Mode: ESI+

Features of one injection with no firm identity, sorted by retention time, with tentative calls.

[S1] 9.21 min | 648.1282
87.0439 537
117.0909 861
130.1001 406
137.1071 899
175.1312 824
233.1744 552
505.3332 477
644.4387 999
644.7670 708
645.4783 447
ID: Small ions: 137.1071 C8H13N2+, 117.0909 C6H13O2+, 87.0439 C4H7O2+. No confident formula. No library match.

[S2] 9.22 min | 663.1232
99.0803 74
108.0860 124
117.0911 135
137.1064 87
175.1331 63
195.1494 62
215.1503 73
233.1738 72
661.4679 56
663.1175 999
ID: Small ions: 137.1064 C8H13N2+, 117.0911 C6H13O2+, 99.0803 C6H11O+. No confident formula. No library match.

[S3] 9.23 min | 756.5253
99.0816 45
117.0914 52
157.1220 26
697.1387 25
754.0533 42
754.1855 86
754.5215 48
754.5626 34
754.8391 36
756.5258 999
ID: Small ions: 157.1220 C9H17O2+, 117.0914 C6H13O2+. No confident formula. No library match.

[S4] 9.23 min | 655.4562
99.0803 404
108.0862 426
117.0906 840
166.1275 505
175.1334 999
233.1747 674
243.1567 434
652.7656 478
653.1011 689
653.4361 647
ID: Small ions: 99.0803 C6H11O+. No confident formula. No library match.

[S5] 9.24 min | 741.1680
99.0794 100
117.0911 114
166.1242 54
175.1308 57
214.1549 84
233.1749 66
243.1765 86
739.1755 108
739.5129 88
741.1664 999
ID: Small ions: 117.0911 C6H13O2+. No confident formula. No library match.

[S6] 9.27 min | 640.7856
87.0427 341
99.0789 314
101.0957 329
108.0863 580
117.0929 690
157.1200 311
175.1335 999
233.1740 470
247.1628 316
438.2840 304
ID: Small ions: 101.0957 C6H13O+. No confident formula. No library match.

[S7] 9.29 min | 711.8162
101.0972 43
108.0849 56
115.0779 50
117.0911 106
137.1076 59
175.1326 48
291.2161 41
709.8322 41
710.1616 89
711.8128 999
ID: Small ions: 137.1076 C8H13N2+, 117.0911 C6H13O2+. No confident formula. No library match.

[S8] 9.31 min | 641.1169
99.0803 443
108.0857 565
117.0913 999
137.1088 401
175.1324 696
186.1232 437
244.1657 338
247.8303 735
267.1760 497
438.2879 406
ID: Small ions: 117.0913 C6H13O2+, 99.0803 C6H11O+. No confident formula. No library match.

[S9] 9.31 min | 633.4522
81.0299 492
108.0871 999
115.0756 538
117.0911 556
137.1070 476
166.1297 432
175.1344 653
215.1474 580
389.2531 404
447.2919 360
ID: Small ions: 137.1070 C8H13N2+, 117.0911 C6H13O2+, 115.0756 C6H11O2+. No confident formula. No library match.

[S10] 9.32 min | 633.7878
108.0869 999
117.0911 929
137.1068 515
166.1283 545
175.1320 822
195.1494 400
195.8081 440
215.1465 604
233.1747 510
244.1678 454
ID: Small ions: 137.1068 C8H13N2+, 117.0911 C6H13O2+. No confident formula. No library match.

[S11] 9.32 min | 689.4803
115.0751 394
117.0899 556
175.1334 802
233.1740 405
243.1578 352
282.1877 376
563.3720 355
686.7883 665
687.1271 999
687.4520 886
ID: Small ions: 115.0751 C6H11O2+. No confident formula. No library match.

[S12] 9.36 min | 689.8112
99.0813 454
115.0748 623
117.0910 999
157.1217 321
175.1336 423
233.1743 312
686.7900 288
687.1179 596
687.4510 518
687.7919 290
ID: Small ions: 117.0910 C6H13O2+. No confident formula. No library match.

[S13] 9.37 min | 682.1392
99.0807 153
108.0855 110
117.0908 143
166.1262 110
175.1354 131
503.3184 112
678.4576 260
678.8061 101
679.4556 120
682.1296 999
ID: Small ions: 117.0908 C6H13O2+, 99.0807 C6H11O+. No confident formula. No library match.

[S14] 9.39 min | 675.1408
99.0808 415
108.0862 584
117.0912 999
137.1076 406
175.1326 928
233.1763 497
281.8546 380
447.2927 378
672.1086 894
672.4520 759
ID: Small ions: 137.1076 C8H13N2+, 117.0912 C6H13O2+, 99.0808 C6H11O+. No confident formula. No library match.

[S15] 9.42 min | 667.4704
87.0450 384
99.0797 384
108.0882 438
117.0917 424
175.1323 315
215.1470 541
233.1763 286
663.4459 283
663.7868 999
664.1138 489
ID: No confident formula. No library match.

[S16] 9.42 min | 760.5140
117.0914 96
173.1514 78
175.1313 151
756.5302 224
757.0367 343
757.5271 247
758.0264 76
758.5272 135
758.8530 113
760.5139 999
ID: Small ions: 117.0914 C6H13O2+. No confident formula. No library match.

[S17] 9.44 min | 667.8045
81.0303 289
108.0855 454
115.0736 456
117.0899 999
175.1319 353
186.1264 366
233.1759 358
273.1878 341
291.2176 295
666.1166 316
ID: No confident formula. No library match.

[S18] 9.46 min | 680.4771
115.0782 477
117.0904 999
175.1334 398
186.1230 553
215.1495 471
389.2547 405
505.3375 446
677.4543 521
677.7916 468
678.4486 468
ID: No confident formula. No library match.

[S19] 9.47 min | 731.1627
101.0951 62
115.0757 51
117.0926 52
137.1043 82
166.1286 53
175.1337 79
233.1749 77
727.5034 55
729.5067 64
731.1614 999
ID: Small ions: 115.0757 C6H11O2+. No confident formula. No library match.

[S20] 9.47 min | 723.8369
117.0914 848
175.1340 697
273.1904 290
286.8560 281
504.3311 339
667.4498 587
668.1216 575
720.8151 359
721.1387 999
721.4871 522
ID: Small ions: 117.0914 C6H13O2+. No confident formula. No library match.

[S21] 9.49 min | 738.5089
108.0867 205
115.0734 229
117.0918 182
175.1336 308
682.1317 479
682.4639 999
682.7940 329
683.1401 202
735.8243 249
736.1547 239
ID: No confident formula. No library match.

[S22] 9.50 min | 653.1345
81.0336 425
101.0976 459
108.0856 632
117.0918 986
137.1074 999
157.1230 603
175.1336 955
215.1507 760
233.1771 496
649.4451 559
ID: Small ions: 137.1074 C8H13N2+, 81.0336 C5H5O+. No confident formula. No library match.

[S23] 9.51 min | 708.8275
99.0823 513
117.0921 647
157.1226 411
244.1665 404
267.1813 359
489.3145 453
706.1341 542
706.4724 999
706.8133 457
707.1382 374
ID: Small ions: 157.1226 C9H17O2+. No confident formula. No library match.

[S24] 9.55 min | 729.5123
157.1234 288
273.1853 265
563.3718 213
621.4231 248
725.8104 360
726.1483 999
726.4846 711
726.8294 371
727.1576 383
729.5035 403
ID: No confident formula. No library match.

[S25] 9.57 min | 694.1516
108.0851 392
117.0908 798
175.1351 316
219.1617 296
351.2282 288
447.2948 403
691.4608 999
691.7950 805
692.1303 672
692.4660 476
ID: Small ions: 117.0908 C6H13O2+. No confident formula. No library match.

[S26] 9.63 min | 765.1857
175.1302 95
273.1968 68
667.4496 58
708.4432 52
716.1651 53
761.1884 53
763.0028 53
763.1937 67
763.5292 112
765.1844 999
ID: Tentative composition C32H38NaO20+. This scan alone may not settle the call.

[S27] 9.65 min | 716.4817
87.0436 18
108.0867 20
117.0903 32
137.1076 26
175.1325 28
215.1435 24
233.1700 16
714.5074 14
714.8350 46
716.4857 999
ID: Small ions: 137.1076 C8H13N2+, 87.0436 C4H7O2+. No confident formula. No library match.

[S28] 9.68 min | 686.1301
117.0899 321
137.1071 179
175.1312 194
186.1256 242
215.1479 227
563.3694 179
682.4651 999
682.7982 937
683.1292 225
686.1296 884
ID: Small ions: 137.1071 C8H13N2+. No confident formula. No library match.

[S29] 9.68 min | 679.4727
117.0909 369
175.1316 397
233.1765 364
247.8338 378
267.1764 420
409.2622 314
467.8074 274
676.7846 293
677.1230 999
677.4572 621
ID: Small ions: 117.0909 C6H13O2+. No confident formula. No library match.

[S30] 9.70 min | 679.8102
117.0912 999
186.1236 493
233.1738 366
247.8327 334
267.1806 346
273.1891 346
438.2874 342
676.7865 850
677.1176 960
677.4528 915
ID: Small ions: 117.0912 C6H13O2+. No confident formula. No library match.
